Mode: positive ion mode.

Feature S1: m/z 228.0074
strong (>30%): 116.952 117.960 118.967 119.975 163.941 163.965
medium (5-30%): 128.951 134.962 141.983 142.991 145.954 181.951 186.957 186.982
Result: Likely inorganic or metal-containing ion. Estimated probability 0.80. Retention time: 9.1 min.

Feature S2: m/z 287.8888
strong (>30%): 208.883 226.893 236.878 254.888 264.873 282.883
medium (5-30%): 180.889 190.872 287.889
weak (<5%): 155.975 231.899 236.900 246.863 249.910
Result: Likely inorganic or metal-containing ion. Estimated probability 0.80. Retention time: 9.1 min.

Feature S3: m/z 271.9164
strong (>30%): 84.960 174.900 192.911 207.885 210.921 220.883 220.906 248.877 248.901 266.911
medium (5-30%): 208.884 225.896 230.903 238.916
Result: Likely inorganic or metal-containing ion. Estimated probability 0.80. Retention time: 9.1 min.

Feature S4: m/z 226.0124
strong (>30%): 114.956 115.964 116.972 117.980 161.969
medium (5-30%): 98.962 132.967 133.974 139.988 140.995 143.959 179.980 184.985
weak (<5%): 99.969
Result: Likely inorganic or metal-containing ion. Estimated probability 0.80. Retention time: 9.0 min.

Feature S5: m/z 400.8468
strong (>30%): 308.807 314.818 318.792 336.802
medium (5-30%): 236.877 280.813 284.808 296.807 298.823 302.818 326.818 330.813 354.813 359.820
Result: Likely inorganic or metal-containing ion. Estimated probability 0.80. Retention time: 9.1 min.

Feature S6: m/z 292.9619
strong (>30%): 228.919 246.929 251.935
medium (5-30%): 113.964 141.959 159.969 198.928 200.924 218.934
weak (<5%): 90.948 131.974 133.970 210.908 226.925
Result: Likely inorganic or metal-containing ion. Estimated probability 0.80. Retention time: 9.1 min.

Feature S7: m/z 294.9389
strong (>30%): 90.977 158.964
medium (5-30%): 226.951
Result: Likely inorganic or metal-containing ion. Estimated probability 0.80. Retention time: 8.9 min.

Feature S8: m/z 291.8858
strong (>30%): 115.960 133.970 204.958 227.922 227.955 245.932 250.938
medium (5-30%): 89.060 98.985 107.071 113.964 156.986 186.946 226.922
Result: Likely inorganic or metal-containing ion. Estimated probability 0.80. Retention time: 9.0 min.

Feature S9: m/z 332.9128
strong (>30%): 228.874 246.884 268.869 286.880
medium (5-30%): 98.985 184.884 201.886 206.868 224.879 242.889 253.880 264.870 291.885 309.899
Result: Likely inorganic or metal-containing ion. Estimated probability 0.80. Retention time: 9.1 min.

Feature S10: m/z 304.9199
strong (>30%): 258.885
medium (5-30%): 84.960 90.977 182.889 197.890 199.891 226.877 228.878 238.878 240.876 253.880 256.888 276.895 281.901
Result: Likely inorganic or metal-containing ion. Estimated probability 0.80. Retention time: 9.0 min.

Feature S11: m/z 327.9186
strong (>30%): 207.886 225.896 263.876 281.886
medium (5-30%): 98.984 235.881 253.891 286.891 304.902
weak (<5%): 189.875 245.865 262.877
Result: Likely inorganic or metal-containing ion. Estimated probability 0.80. Retention time: 9.1 min.

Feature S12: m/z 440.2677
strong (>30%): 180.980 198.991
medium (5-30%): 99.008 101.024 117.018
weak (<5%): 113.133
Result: [M+NH4]+ of C20H38O7S; best candidate, uncertain: Docusate, CCCCC(CC)COC(=O)CC(C(=O)OCC(CC)CCCC)S(=O)(=O)O. Class: Fatty Acyls. Estimated probability 0.52. Retention time: 8.8 min.
Structure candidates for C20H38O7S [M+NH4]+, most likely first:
Docusate, CCCCC(CC)COC(=O)CC(C(=O)OCC(CC)CCCC)S(=O)(=O)O (0.52)
1,4-di(octan-3-yloxy)-1,4-dioxobutane-2-sulfonic acid, CCCCCC(CC)OC(=O)CC(C(=O)OC(CC)CCCCC)S(=O)(=O)O (0.04)
1,4-dioctoxy-1,4-dioxobutane-2-sulfonic acid, CCCCCCCCOC(=O)CC(C(=O)OCCCCCCCC)S(=O)(=O)O (0.03)
other (0.41)
Peak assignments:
m/z 198.991 C4H7O7S+
m/z 180.980 C4H5O6S+
m/z 117.018 C4H5O4+
m/z 113.133 C8H17+
m/z 101.024 C4H5O3+
m/z 99.008 C4H3O3+

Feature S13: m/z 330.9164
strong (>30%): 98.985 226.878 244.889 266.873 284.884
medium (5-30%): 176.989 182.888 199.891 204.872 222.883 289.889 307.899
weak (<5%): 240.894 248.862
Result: Likely inorganic or metal-containing ion. Estimated probability 0.80. Retention time: 9.0 min.

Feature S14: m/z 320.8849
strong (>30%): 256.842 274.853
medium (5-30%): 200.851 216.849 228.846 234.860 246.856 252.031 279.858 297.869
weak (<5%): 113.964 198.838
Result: Likely inorganic or metal-containing ion. Estimated probability 0.80. Retention time: 9.1 min.

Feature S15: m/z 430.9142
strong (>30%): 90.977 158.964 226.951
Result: Probably not a sample metabolite as such: salt cluster ion, C6H6O12Na7+. Estimated probability 0.84. Retention time: 8.9 min.

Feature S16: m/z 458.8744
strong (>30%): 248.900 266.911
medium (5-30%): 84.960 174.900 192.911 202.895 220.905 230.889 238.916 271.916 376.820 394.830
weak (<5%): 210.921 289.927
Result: Likely inorganic or metal-containing ion. Estimated probability 0.80. Retention time: 9.0 min.

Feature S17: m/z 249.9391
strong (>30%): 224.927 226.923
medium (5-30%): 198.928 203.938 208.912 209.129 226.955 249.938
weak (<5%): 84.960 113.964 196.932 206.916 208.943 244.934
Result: Likely inorganic or metal-containing ion. Estimated probability 0.80. Retention time: 9.0 min.

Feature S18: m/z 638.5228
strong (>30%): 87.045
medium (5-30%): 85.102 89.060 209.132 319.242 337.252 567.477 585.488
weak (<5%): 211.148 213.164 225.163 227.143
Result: Ion C34H72NO9+, likely [M+NH4]+ of C34H68O9; structure open. Class: Carboxylic acids and derivatives. A better scan would help confirm this. Estimated probability 0.82. Retention time: 8.8 min.
Structure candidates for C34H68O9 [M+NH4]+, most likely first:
CCCCCCCCCCCCCCCCCCOCCOCCOCCOCCOCCOCCOCCOC(C)=O (0.40)
CCCCCCCCCCCCCCCCCCOCCOCCOCCOCCOCCOCCOCCC(=O)OC (0.03)
other (0.57)
Peak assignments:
m/z 337.252 C24H33O+
m/z 319.242 C24H31+
m/z 209.132 C16H17+
m/z 87.045 C4H7O2+
m/z 85.102 C6H13+

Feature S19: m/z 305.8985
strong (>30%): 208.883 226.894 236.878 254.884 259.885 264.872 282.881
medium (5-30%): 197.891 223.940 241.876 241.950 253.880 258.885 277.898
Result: Likely inorganic or metal-containing ion. Estimated probability 0.80. Retention time: 9.1 min.

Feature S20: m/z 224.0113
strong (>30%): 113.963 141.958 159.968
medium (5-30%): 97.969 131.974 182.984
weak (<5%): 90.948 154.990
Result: Likely inorganic or metal-containing ion. Estimated probability 0.80. Retention time: 9.1 min.

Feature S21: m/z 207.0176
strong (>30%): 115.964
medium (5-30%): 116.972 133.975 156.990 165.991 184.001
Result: Likely inorganic or metal-containing ion. A better scan would help confirm this. Estimated probability 0.78. Retention time: 9.1 min.

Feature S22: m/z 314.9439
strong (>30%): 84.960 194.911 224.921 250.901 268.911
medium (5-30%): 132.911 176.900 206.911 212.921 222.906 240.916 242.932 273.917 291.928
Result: Likely inorganic or metal-containing ion. Estimated probability 0.80. Retention time: 9.0 min.

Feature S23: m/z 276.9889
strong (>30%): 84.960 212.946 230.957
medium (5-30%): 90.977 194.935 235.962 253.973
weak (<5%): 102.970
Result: Likely inorganic or metal-containing ion. Estimated probability 0.80. Retention time: 9.0 min.

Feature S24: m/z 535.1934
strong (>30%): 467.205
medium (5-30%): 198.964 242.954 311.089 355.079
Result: Ranked ion formulas (unconfirmed): C23H36O12P+, score 0.57. If right, neutral C23H35O12P, [M+H]+. If C23H36O12P+: main product ions: 355.079 C12H20O10P+, 311.089 C11H20O8P+, 242.954 C4H4O10P+, 198.964 C3H4O8P+. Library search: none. Retention time: 8.9 min.

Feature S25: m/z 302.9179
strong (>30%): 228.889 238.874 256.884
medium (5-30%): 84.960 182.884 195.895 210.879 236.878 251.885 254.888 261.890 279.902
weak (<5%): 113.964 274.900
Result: Likely inorganic or metal-containing ion. Estimated probability 0.80. Retention time: 9.1 min.

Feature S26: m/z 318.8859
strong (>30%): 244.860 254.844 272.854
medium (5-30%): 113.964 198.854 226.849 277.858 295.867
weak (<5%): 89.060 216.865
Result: Likely inorganic or metal-containing ion. Estimated probability 0.80. Retention time: 9.1 min.

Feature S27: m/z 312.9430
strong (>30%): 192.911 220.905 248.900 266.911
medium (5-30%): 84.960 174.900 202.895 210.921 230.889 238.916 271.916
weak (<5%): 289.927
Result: Likely inorganic or metal-containing ion. Estimated probability 0.80. Retention time: 9.1 min.

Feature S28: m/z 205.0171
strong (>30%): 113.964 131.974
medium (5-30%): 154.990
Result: Likely inorganic or metal-containing ion. Estimated probability 0.80. Retention time: 9.1 min.

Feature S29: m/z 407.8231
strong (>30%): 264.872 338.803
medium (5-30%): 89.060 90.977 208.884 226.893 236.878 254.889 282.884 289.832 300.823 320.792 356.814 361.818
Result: Likely inorganic or metal-containing ion. Estimated probability 0.80. Retention time: 9.0 min.

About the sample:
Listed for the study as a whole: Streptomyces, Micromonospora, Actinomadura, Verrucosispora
Mass spectrometer: Q Exactive
Sample: method: Q Exactive, C18, positive mode; time: 7 days; extract: ethyl acetate; strain: PTE-013; material: bacterial culture crude extract; medium: medium A1
Data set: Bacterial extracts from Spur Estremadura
